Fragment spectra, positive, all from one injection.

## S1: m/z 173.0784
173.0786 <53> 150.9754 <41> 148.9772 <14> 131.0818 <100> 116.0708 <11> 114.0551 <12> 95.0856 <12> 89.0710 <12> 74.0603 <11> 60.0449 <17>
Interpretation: Likely inorganic or metal-containing ion. A better scan would help confirm this. Estimated probability 0.78. RT 8.2 min.

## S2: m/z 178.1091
138.1030 <10>(C7H12N3+ (CN2 lost)) 138.0917 <10> 137.0826 <26>(C6H9N4+ (C2H3N lost)) 136.0874 <8>(C7H10N3+ (CH2N2 lost)) 120.0528 <10> 119.0494 <100> 118.0865 <8> 95.0604 <8>(C5H7N2+ (C3H5N3 lost)) 91.0543 <27> 58.0656 <51>(C3H8N+)
Interpretation: Ion C8H12N5+, likely [M+H]+ of C8H11N5; structure open. Estimated probability 0.80. RT 8.3 min.

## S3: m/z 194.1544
194.1544 <100>(precursor) 152.1436 <17>(C10H18N+ (C2H2O lost)) 136.1205 <10> 135.1171 <76>(C10H15+ (C2H5NO lost)) 135.0444 <77> 107.0856 <13>(C8H11+ (C4H9NO lost)) 93.0700 <26>(C7H9+) 89.0598 <8> 60.0449 <25>(C2H6NO+) 58.0656 <28>(C3H8N+)
Interpretation: Ion C12H20NO+, likely [M+H]+ of C12H19NO; structure open. Estimated probability 0.85. RT 8.3 min.
Candidates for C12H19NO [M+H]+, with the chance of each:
- N-(1-adamantyl)acetamide, CC(=O)NC12CC3CC(CC(C3)C1)C2: 6%
- N-(4,7,7-trimethyl-3-bicyclo[4.1.0]hept-4-enyl)acetamide, CC(=O)NC1CC2C(C=C1C)C2(C)C: 4%
- something else: 90%

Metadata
Mass spectrometer: Q Exactive
Study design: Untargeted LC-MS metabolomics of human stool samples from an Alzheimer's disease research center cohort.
Run details: run type: blank
Title: U19 Stanford ADRC Samples
